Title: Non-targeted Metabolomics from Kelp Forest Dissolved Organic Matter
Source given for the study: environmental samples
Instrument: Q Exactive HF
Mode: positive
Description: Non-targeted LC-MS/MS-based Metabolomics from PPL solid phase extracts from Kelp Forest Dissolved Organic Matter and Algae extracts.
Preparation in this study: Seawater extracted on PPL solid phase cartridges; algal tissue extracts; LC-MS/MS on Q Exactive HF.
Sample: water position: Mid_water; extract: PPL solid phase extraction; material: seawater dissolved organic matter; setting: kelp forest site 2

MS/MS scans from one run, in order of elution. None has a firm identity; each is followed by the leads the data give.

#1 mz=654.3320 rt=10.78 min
57.0707 Th / 25 = C4H9+, 74.0971 Th / 100, 83.0496 Th / 5 = C5H7O+, 147.1160 Th / 6, 271.7357 Th / 4, 303.3224 Th / 11, 337.0219 Th / 17, 393.0874 Th / 6 = C15H23O8P2+, 525.1761 Th / 10, 528.5115 Th / 4, 581.2438 Th / 36 = C29H43O8P2+ (loss of C4H11N), 637.2988 Th / 7
-> Ion formula probably C33H54NO8P2+. A better scan would help confirm this. Confidence 0.76.

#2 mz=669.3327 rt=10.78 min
55.0548 Th / 6 = C4H7+, 57.0707 Th / 6 = C4H9+, 74.0971 Th / 30, 75.1005 Th / 5, 83.0496 Th / 16 = C5H7O+, 126.8353 Th / 4, 181.0266 Th / 27 = C5H10O5P+, 189.0312 Th / 7 = C7H10O4P+, 313.1160 Th / 6, 357.1471 Th / 100 = C17H26O6P+, 369.1812 Th / 16, 557.2079 Th / 6 = C26H39O9P2+, 613.2669 Th / 7, 669.3264 Th / 7 = precursor
-> C34H55O9P2+; most likely C34H54O9P2 as [M+H]+. No structure assigned. A better scan would help confirm this. Confidence 0.79.
Possible structures for C34H54O9P2 [M+H]+ (probability): COP(=O)(OCC1(CO)COP(=O)(Oc2ccc(C(C)(C)C)cc2C(C)(C)C)OC1)Oc1ccc(C(C)(C)C)cc1C(C)(C)C (in silico), p=15%; something else, p=85%

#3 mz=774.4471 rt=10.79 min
57.0706 Th / 15 = C4H9+, 71.0497 Th / 5 = C4H7O+, 74.0970 Th / 56 = C4H12N+, 83.0498 Th / 29 = C5H7O+, 101.0602 Th / 5 = C5H9O2+, 184.0730 Th / 3, 189.0312 Th / 56, 241.0625 Th / 33, 245.0940 Th / 44, 371.1978 Th / 4, 401.2088 Th / 100, 701.3514 Th / 8
-> Tentatively the lipid PE 36:6 (C41H70NO8P, [M+K]+). Another ion of the same compound would help confirm this. Confidence 0.57.
